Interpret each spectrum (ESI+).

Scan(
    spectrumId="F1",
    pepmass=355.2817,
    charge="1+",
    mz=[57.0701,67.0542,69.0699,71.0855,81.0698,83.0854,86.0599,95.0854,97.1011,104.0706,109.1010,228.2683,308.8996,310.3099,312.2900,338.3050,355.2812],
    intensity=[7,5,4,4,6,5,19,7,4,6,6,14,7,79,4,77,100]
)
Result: Tentative composition C19H40NaO4+. A better scan would help confirm this. Some main peaks are unassigned, so the spectrum may be mixed. RT 7.8 min.

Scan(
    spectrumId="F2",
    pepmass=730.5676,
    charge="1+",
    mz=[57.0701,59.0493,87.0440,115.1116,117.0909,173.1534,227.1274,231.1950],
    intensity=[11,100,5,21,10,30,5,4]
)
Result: C37H80NO12+; most likely C37H76O12 as [M+NH4]+. No structure assigned. Confidence 0.79. RT 7.9 min.
Structure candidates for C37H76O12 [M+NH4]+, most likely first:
  CCCCOCC(C)OCC(C)OCC(C)OCC(C)OCC(C)OCC(C)OCC(C)OCC(C)OCC(C)OCC(C)OCC(C)O: 20%
  CCCCOC(C)COC(C)COC(C)COC(C)COC(C)COC(C)COC(C)COC(C)COC(C)COC(C)COC(C)CO: 11%
  none of these: 69%
Peaks:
  231.1950 C13H27O3+
  227.1274 C12H19O4+
  173.1534 C10H21O2+
  117.0909 C6H13O2+
  115.1116 C7H15O+
  87.0440 C4H7O2+
  59.0493 C3H7O+
  57.0701 C4H9+

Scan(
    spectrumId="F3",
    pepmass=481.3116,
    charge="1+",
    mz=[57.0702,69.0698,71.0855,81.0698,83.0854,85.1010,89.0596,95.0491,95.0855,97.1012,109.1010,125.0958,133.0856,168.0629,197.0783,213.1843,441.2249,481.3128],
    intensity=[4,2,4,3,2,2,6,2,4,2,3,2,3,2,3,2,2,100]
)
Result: Tentative composition C25H46NaO7+. Confidence 0.77. RT 7.8 min.
Peaks:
  481.3128 precursor
  213.1843 C13H25O2+
  197.0783 C8H14NaO4+
  125.0958 C8H13O+
  109.1010 C8H13+
  97.1012 C7H13+
  95.0855 C7H11+
  95.0491 C6H7O+
  85.1010 C6H13+
  83.0854 C6H11+
  81.0698 C6H9+
  71.0855 C5H11+
  69.0698 C5H9+
  57.0702 C4H9+

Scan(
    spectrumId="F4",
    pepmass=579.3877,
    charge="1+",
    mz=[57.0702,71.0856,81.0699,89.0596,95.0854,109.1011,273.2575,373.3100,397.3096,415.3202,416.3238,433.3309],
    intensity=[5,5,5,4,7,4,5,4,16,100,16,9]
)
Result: C33H55O8+; most likely C33H54O8 as [M+H]+. No structure assigned. Confidence 0.78. RT 7.8 min.
Peaks:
  433.3309 C27H45O4+
  415.3202 C27H43O3+
  397.3096 C27H41O2+
  373.3100 C25H41O2+
  273.2575 C20H33+
  109.1011 C8H13+
  95.0854 C7H11+
  81.0699 C6H9+
  71.0856 C5H11+
  57.0702 C4H9+

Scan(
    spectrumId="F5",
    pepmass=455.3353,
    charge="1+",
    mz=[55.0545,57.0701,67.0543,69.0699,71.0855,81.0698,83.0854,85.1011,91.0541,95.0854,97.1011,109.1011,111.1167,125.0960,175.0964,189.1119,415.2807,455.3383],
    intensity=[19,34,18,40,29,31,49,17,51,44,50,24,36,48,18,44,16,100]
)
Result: Candidate ion formulas, none certain: C26H47O6+ 0.51. The first would be C26H46O6 as [M+H]+. Assuming C26H47O6+: peaks explained: 189.1119 C9H17O4+, 175.0964 C8H15O4+, 125.0960 C8H13O+, 111.1167 C8H15+, 109.1011 C8H13+, 97.1011 C7H13+, 95.0854 C7H11+, 91.0541 C7H7+, 85.1011 C6H13+, 83.0854 C6H11+, 81.0698 C6H9+, 71.0855 C5H11+, 69.0699 C5H9+, 67.0543 C5H7+, 57.0701 C4H9+, 55.0545 C4H7+. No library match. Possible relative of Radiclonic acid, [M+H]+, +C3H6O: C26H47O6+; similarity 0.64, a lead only. RT 7.9 min.

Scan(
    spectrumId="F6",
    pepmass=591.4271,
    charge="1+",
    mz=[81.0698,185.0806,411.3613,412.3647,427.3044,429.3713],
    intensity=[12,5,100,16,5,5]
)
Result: [M+H]+ of C35H58O7; a weak lead is CCC(CCC(C)C1CCC2C3C(=O)C=C4CC(OC5OC(CO)C(O)C(O)C5O)CCC4(C)C3CCC12C)C(C)C or something close to it. Likely class: Steroids and steroid derivatives. Confidence 0.66. RT 7.9 min.
Structure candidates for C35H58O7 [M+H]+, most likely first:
  CCC(CCC(C)C1CCC2C3C(=O)C=C4CC(OC5OC(CO)C(O)C(O)C5O)CCC4(C)C3CCC12C)C(C)C: 66%
  none of these: 34%
Peaks:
  429.3713 C29H49O2+
  427.3044 C24H43O6+
  411.3613 C29H47O+
  185.0806 C9H13O4+
  81.0698 C6H9+

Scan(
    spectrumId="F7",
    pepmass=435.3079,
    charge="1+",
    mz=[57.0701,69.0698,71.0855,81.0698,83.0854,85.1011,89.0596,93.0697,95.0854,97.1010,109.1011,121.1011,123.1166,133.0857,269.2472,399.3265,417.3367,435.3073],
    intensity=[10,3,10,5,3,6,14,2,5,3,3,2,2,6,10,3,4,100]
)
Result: Tentative composition C24H44NaO5+. RT 8.0 min.
Peaks:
  435.3073 precursor
  269.2472 C17H33O2+
  123.1166 C9H15+
  121.1011 C9H13+
  109.1011 C8H13+
  97.1010 C7H13+
  95.0854 C7H11+
  93.0697 C7H9+
  85.1011 C6H13+
  83.0854 C6H11+
  81.0698 C6H9+
  71.0855 C5H11+
  69.0698 C5H9+
  57.0701 C4H9+

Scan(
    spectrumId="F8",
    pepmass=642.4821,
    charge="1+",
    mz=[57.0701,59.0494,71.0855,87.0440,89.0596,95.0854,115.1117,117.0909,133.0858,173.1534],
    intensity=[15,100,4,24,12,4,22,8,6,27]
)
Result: Low-mass fragments fit 173.1534 C10H21O2+, 133.0858 C6H13O3+, 117.0909 C6H13O2+, 115.1117 C7H15O+, 89.0596 C4H9O2+, 87.0440 C4H7O2+, 59.0494 C3H7O+, 57.0701 C4H9+. Formula: undetermined. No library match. RT 7.9 min.

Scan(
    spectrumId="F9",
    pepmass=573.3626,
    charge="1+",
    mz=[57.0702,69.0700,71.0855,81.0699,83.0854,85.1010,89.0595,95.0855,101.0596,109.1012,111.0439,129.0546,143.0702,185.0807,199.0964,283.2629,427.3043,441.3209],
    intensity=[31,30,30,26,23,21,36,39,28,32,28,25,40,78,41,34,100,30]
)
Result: Tentative composition C30H53O10+. A better scan would help confirm this. Confidence 0.76. RT 7.8 min.
Peaks:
  441.3209 C25H45O6+
  427.3043 C24H43O6+
  283.2629 C18H35O2+
  199.0964 C10H15O4+
  185.0807 C9H13O4+
  143.0702 C7H11O3+
  129.0546 C6H9O3+
  111.0439 C6H7O2+
  109.1012 C8H13+
  101.0596 C5H9O2+
  95.0855 C7H11+
  89.0595 C4H9O2+
  85.1010 C6H13+
  83.0854 C6H11+
  81.0699 C6H9+
  71.0855 C5H11+
  69.0700 C5H9+
  57.0702 C4H9+

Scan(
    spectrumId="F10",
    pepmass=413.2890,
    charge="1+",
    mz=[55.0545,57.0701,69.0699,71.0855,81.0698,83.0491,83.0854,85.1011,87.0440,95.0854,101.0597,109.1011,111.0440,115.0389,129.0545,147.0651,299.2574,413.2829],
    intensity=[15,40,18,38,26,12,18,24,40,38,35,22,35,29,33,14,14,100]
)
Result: Candidate ion formulas, none certain: C23H41O6+ 0.89. The first would be C23H40O6 as [M+H]+. Assuming C23H41O6+: main product ions: 299.2574 C18H35O3+, 147.0651 C6H11O4+, 129.0545 C6H9O3+, 115.0389 C5H7O3+, 111.0440 C6H7O2+, 109.1011 C8H13+, 101.0597 C5H9O2+, 95.0854 C7H11+, 87.0440 C4H7O2+, 85.1011 C6H13+, 83.0854 C6H11+, 83.0491 C5H7O+, 81.0698 C6H9+, 71.0855 C5H11+, 69.0699 C5H9+, 57.0701 C4H9+, 55.0545 C4H7+. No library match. RT 7.7 min.

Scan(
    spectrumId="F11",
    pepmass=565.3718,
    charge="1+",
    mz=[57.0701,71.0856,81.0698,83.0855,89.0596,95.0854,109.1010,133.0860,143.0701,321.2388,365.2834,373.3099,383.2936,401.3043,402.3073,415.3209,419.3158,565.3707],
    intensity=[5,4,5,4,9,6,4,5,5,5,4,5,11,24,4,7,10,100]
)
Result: C30H54NaO8+; most likely C30H54O8 as [M+Na]+. No structure assigned. This ion alone may not settle the call. Confidence 0.75. RT 7.8 min.
Peaks:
  565.3707 precursor
  419.3158 C26H43O4+
  415.3209 C27H43O3+
  373.3099 C25H41O2+
  321.2388 C18H34NaO3+
  143.0701 C7H11O3+
  109.1010 C8H13+
  95.0854 C7H11+
  83.0855 C6H11+
  81.0698 C6H9+
  71.0856 C5H11+
  57.0701 C4H9+

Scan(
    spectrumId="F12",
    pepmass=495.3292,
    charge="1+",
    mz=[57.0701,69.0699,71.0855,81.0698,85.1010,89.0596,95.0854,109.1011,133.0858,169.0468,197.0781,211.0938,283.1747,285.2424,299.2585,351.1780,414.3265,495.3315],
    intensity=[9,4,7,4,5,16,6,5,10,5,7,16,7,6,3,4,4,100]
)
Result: Tentative composition C26H48NaO7+. RT 8.0 min.
Peaks:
  495.3315 precursor
  351.1780 C17H28NaO6+
  299.2585 C18H35O3+
  285.2424 C17H33O3+
  283.1747 C12H27O7+
  211.0938 C9H16NaO4+
  197.0781 C8H14NaO4+
  169.0468 C6H10NaO4+
  109.1011 C8H13+
  95.0854 C7H11+
  85.1010 C6H13+
  81.0698 C6H9+
  71.0855 C5H11+
  69.0699 C5H9+
  57.0701 C4H9+

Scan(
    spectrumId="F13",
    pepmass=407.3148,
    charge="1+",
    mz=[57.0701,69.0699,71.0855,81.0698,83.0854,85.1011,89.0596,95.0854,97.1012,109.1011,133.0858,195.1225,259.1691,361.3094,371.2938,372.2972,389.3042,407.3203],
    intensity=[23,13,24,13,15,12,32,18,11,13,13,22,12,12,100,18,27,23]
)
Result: C25H43O4+; most likely C25H42O4 as [M+H]+. No structure assigned. Confidence 0.76. RT 8.0 min.
Peaks:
  389.3042 C25H41O3+ (loss of H2O)
  371.2938 C25H39O2+ (loss of 2 H2O)
  361.3094 C24H41O2+ (loss of CH2O2)
  109.1011 C8H13+
  97.1012 C7H13+
  95.0854 C7H11+
  85.1011 C6H13+
  83.0854 C6H11+
  81.0698 C6H9+
  71.0855 C5H11+
  69.0699 C5H9+
  57.0701 C4H9+

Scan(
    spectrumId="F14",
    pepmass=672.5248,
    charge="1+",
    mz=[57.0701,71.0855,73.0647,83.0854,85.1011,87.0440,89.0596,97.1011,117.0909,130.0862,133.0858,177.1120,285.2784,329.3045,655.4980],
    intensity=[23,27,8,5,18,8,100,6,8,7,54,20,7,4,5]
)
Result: [M+NH4]+ of C34H70O11; a weak lead is CCCCCCCCCCCCCCOCCOCCOCCOCCOCCOCCOCCOCCOCCOCCO or something close to it. Confidence 0.59. RT 8.0 min.
Structure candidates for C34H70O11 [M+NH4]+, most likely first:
  CCCCCCCCCCCCCCOCCOCCOCCOCCOCCOCCOCCOCCOCCOCCO: 59%
  none of these: 41%
Peaks:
  655.4980 C34H71O11+ (loss of NH3)
  329.3045 C20H41O3+
  285.2784 C18H37O2+
  177.1120 C8H17O4+
  133.0858 C6H13O3+
  117.0909 C6H13O2+
  97.1011 C7H13+
  89.0596 C4H9O2+
  87.0440 C4H7O2+
  85.1011 C6H13+
  83.0854 C6H11+
  73.0647 C4H9O+
  71.0855 C5H11+
  57.0701 C4H9+

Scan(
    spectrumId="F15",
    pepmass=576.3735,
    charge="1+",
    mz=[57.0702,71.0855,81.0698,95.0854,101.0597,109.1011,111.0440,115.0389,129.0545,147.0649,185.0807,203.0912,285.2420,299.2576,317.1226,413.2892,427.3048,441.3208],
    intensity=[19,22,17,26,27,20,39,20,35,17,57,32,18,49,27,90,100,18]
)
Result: Tentative composition C29H54NO10+. RT 7.8 min.
Peaks:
  441.3208 C25H45O6+
  427.3048 C24H43O6+
  413.2892 C23H41O6+
  317.1226 C14H21O8+
  299.2576 C18H35O3+
  285.2420 C17H33O3+
  203.0912 C9H15O5+
  185.0807 C9H13O4+
  147.0649 C6H11O4+
  129.0545 C6H9O3+
  115.0389 C5H7O3+
  111.0440 C6H7O2+
  109.1011 C8H13+
  101.0597 C5H9O2+
  95.0854 C7H11+
  81.0698 C6H9+
  71.0855 C5H11+
  57.0702 C4H9+

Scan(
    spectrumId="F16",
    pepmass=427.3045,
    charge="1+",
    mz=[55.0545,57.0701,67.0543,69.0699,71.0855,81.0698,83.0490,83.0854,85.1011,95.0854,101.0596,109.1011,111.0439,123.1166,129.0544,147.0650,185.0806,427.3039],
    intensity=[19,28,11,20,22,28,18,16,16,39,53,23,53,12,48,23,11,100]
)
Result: Low-mass fragments fit 147.0650 C6H11O4+, 129.0544 C6H9O3+, 123.1166 C9H15+, 111.0439 C6H7O2+, 109.1011 C8H13+, 101.0596 C5H9O2+, 95.0854 C7H11+, 85.1011 C6H13+, 83.0854 C6H11+, 83.0490 C5H7O+, 81.0698 C6H9+, 71.0855 C5H11+, 69.0699 C5H9+, 67.0543 C5H7+, 57.0701 C4H9+, 55.0545 C4H7+. Formula: undetermined. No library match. RT 7.8 min.

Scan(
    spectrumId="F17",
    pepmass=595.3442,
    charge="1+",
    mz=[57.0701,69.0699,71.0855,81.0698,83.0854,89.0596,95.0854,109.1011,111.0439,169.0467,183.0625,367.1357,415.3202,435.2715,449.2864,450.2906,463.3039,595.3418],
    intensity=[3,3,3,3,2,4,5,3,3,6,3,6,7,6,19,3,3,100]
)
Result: Tentative composition C30H52NaO10+. RT 7.8 min.
Peaks:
  595.3418 precursor
  449.2864 C24H42NaO6+
  435.2715 C23H40NaO6+
  415.3202 C27H43O3+
  367.1357 C16H24NaO8+
  183.0625 C7H12NaO4+
  169.0467 C6H10NaO4+
  111.0439 C6H7O2+
  109.1011 C8H13+
  95.0854 C7H11+
  89.0596 C4H9O2+
  83.0854 C6H11+
  81.0698 C6H9+
  71.0855 C5H11+
  69.0699 C5H9+
  57.0701 C4H9+

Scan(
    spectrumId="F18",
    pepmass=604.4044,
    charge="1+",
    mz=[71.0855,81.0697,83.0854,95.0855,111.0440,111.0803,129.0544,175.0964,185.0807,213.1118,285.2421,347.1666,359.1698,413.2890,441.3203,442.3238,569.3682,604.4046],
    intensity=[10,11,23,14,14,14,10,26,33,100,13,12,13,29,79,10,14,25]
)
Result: Tentative composition C31H58NO10+. RT 7.9 min.
Peaks:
  604.4046 precursor
  569.3682 C31H53O9+ (loss of H2O + NH3)
  441.3203 C25H45O6+
  413.2890 C23H41O6+
  359.1698 C17H27O8+
  285.2421 C17H33O3+
  213.1118 C11H17O4+
  185.0807 C9H13O4+
  175.0964 C8H15O4+
  129.0544 C6H9O3+
  111.0803 C7H11O+
  111.0440 C6H7O2+
  95.0855 C7H11+
  83.0854 C6H11+
  81.0697 C6H9+
  71.0855 C5H11+

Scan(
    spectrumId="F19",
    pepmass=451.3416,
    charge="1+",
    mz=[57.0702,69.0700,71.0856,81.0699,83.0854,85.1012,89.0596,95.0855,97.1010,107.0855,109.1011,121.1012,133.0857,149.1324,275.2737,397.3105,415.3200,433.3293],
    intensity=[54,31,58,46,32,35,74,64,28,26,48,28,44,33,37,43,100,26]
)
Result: C27H47O5+; most likely C27H46O5 as [M+H]+. No structure assigned. Confidence 0.79. RT 7.8 min.
Peaks:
  433.3293 C27H45O4+ (loss of H2O)
  415.3200 C27H43O3+ (loss of 2 H2O)
  397.3105 C27H41O2+ (loss of 3 H2O)
  275.2737 C20H35+
  149.1324 C11H17+
  121.1012 C9H13+
  109.1011 C8H13+
  107.0855 C8H11+
  97.1010 C7H13+
  95.0855 C7H11+
  85.1012 C6H13+
  83.0854 C6H11+
  81.0699 C6H9+
  71.0856 C5H11+
  69.0700 C5H9+
  57.0702 C4H9+

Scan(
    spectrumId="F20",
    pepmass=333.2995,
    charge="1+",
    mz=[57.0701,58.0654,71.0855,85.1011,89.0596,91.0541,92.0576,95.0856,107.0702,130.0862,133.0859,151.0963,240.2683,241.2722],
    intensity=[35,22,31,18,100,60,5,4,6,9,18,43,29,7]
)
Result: [M+H]+ of C19H40O4; a weak lead is 2-[2-(2-tridecoxyethoxy)ethoxy]ethanol, CCCCCCCCCCCCCOCCOCCOCCO or something close to it. Likely class: Organooxygen compounds. Confidence 0.56. RT 7.8 min.
Structure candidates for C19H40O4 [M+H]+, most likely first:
  2-[2-(2-tridecoxyethoxy)ethoxy]ethanol, CCCCCCCCCCCCCOCCOCCOCCO: 56%
  2-[2-[2-(11-methyldodecoxy)ethoxy]ethoxy]ethanol, CC(C)CCCCCCCCCCOCCOCCOCCO: 6%
  none of these: 38%
Peaks:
  151.0963 C6H15O4+
  107.0702 C4H11O3+
  95.0856 C7H11+
  91.0541 C7H7+
  85.1011 C6H13+
  71.0855 C5H11+
  57.0701 C4H9+

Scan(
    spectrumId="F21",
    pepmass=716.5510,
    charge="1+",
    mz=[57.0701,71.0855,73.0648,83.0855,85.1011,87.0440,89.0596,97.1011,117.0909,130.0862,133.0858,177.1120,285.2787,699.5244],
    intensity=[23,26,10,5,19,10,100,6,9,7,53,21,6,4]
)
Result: [M+NH4]+ of C36H74O12; a weak lead is CCCCCCCCCCCCCCOCCOCCOCCOCCOCCOCCOCCOCCOCCOCCOCCO or something close to it. Confidence 0.56. RT 7.9 min.
Structure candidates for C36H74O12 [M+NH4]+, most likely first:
  CCCCCCCCCCCCCCOCCOCCOCCOCCOCCOCCOCCOCCOCCOCCOCCO: 56%
  none of these: 44%
Peaks:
  699.5244 C36H75O12+ (loss of NH3)
  285.2787 C18H37O2+
  177.1120 C8H17O4+
  133.0858 C6H13O3+
  117.0909 C6H13O2+
  97.1011 C7H13+
  89.0596 C4H9O2+
  87.0440 C4H7O2+
  85.1011 C6H13+
  83.0855 C6H11+
  73.0648 C4H9O+
  71.0855 C5H11+
  57.0701 C4H9+

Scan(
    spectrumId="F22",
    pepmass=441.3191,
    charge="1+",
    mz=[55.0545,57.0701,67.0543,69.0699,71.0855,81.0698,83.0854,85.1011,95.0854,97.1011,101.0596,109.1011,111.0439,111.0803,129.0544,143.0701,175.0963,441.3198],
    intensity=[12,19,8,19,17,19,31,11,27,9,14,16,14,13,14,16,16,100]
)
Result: Tentative composition C25H45O6+. RT 8.0 min.
Peaks:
  441.3198 precursor
  175.0963 C8H15O4+
  143.0701 C7H11O3+
  129.0544 C6H9O3+
  111.0803 C7H11O+
  111.0439 C6H7O2+
  109.1011 C8H13+
  101.0596 C5H9O2+
  97.1011 C7H13+
  95.0854 C7H11+
  85.1011 C6H13+
  83.0854 C6H11+
  81.0698 C6H9+
  71.0855 C5H11+
  69.0699 C5H9+
  67.0543 C5H7+
  57.0701 C4H9+
  55.0545 C4H7+

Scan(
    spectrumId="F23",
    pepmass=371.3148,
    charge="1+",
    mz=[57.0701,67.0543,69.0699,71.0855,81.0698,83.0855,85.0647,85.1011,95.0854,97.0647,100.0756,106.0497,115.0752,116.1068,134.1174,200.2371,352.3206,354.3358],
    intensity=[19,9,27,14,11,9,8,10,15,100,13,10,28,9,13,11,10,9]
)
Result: C22H43O4+; most likely C22H42O4 as [M+H]+. No structure assigned. Confidence 0.86. RT 7.9 min.
Peaks:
  115.0752 C6H11O2+
  97.0647 C6H9O+
  95.0854 C7H11+
  85.1011 C6H13+
  85.0647 C5H9O+
  83.0855 C6H11+
  81.0698 C6H9+
  71.0855 C5H11+
  69.0699 C5H9+
  67.0543 C5H7+
  57.0701 C4H9+

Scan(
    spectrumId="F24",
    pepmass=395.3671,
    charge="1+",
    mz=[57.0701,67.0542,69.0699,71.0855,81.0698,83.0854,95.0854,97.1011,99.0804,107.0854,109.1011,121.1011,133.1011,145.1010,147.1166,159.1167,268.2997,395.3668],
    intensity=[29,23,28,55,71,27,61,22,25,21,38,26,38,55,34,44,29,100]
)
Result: C29H47+; most likely C29H50O2 as [M+H-2H2O]+. No structure assigned. Confidence 0.85. RT 7.9 min.
Peaks:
  395.3668 precursor
  159.1167 C12H15+
  147.1166 C11H15+
  145.1010 C11H13+
  133.1011 C10H13+
  121.1011 C9H13+
  109.1011 C8H13+
  107.0854 C8H11+
  97.1011 C7H13+
  95.0854 C7H11+
  83.0854 C6H11+
  81.0698 C6H9+
  71.0855 C5H11+
  69.0699 C5H9+
  67.0542 C5H7+
  57.0701 C4H9+

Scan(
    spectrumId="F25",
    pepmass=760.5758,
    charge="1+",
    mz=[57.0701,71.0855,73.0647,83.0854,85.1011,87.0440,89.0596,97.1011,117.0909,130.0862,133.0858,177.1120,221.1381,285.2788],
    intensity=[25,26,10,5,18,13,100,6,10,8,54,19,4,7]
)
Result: [M+NH4]+ of C38H78O13; a weak lead is CCCCCCCCCCCCCCOCCOCCOCCOCCOCCOCCOCCOCCOCCOCCOCCOCCO or something close to it. Confidence 0.53. RT 7.9 min.
Structure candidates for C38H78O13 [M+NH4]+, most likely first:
  CCCCCCCCCCCCCCOCCOCCOCCOCCOCCOCCOCCOCCOCCOCCOCCOCCO: 53%
  none of these: 47%
Peaks:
  285.2788 C18H37O2+
  221.1381 C10H21O5+
  177.1120 C8H17O4+
  133.0858 C6H13O3+
  117.0909 C6H13O2+
  97.1011 C7H13+
  89.0596 C4H9O2+
  87.0440 C4H7O2+
  85.1011 C6H13+
  83.0854 C6H11+
  73.0647 C4H9O+
  71.0855 C5H11+
  57.0701 C4H9+

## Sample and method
Source given for the study: built environment
MS platform: Q Exactive
Material: metal surface swab
Method: C18 positive ESI Q Exactive Plus
Extract: 50% ethanol
Setting: research building
Surface location: door_handle_lab
Data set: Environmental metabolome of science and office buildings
Keywords: built environment
MassIVE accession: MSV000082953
